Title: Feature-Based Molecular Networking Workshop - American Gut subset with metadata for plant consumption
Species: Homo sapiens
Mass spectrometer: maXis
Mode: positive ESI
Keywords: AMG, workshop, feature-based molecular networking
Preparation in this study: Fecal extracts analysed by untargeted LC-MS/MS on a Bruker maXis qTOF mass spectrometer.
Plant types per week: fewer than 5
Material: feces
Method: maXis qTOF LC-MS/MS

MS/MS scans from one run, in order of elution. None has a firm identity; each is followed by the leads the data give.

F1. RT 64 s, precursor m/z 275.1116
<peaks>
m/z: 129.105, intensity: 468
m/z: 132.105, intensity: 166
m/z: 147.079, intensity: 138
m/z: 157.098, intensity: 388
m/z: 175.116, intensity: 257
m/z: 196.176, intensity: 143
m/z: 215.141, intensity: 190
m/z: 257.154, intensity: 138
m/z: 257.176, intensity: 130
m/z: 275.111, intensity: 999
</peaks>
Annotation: Formula: undetermined. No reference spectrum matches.

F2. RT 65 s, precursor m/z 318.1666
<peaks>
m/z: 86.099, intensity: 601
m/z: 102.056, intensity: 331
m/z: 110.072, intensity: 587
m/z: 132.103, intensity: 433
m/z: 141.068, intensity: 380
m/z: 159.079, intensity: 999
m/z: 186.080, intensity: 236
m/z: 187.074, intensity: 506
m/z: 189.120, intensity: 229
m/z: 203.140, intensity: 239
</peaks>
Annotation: Main product ions: 132.103 C6H14NO2+, 110.072 C5H8N3+. Best ion formula, uncertain: C13H24N3O6+.

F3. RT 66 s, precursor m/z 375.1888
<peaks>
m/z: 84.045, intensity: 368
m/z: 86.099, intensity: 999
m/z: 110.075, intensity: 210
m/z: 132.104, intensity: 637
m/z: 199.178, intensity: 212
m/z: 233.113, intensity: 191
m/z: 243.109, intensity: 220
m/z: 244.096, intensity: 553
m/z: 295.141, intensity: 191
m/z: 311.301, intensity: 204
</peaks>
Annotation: Low-mass fragments fit 84.045 C4H6NO+. Possible markers: 84.045 (glutamate or glutamine fragment). Formula: undetermined. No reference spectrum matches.

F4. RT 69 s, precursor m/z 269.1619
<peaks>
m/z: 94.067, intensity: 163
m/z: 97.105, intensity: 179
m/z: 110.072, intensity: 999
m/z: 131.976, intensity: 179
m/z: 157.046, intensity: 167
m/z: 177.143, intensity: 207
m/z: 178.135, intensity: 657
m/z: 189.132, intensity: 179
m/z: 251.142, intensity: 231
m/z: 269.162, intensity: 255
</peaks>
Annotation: Low-mass fragments fit 110.072 C5H8N3+. Possible markers: 110.072 (histidine immonium). Tentative formulas, best first: C12H21N4O3+ (37% of fragment height). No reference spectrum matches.

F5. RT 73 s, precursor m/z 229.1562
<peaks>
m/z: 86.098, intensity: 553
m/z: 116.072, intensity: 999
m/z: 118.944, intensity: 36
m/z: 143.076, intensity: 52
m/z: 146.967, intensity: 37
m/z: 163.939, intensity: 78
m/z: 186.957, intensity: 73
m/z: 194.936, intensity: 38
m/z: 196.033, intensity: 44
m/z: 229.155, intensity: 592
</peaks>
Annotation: Fragment formulas: 116.072 C5H10NO2+, 86.098 C5H12N+. C11H21N2O3+; most likely C11H20N2O3 as [M+H]+. No structure assigned. Likely class: Carboxylic acids and derivatives.
Chance of each structure for C11H20N2O3 [M+H]+: 15% H-Ile-Pro-OH, CCC(C)C(N)C(=O)N1CCCC1C(=O)O; 8% Leucylproline, CC(C)CC(N)C(=O)N1CCCC1C(=O)O; 77% not listed

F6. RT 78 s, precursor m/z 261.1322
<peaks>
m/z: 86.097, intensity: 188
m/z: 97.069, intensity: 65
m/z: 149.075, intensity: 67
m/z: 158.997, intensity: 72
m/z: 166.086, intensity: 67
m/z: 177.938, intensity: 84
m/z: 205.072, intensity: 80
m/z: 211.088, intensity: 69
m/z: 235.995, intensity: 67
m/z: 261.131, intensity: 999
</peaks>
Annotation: Low-mass fragments fit 86.097 C5H12N+. Possible markers: 86.097 (leucine or isoleucine immonium). Formula: undetermined. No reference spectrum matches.

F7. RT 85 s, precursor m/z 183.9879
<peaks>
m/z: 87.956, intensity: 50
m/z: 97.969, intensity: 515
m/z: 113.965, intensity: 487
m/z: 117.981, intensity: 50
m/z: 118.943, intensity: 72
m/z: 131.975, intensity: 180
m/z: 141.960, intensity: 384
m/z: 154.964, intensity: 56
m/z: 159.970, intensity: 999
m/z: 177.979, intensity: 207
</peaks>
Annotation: Reads as inorganic or metal-containing ion.

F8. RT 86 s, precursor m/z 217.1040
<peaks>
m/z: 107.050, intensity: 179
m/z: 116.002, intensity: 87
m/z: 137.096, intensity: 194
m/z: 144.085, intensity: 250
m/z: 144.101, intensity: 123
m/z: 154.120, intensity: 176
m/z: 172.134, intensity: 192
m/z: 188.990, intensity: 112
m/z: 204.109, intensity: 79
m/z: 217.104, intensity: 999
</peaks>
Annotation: Formula: undetermined. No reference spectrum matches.
